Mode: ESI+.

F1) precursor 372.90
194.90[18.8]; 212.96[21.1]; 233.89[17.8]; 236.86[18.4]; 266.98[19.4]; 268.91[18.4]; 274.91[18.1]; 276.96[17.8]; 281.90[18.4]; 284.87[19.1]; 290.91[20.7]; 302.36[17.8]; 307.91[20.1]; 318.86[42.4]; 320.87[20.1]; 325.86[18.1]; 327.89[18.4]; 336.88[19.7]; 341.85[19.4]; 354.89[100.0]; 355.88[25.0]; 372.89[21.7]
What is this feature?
Likely inorganic or metal-containing ion. Eluted at 250 s.

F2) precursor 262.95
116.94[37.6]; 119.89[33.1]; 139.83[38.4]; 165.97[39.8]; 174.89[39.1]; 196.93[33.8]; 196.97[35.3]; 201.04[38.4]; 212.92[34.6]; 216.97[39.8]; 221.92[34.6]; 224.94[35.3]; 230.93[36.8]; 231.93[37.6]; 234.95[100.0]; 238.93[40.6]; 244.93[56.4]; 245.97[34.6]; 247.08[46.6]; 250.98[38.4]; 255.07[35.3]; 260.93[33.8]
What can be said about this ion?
Likely inorganic or metal-containing ion. Eluted at 263 s.

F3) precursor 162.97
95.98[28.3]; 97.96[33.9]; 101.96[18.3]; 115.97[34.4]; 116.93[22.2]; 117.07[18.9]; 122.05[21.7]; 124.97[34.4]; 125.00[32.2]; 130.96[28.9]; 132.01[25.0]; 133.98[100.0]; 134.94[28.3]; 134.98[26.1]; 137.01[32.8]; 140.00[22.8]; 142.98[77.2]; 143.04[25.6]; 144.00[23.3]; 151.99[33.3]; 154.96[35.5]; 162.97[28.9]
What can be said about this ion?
Likely inorganic or metal-containing ion. Eluted at 244 s.

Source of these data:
Instrument: maXis
This injection: run type: medium control; dose: 2 mg per 100 uL; material: plant feed
Study: Autism MIA mouse model 20140808
Tags: proteomics
MassIVE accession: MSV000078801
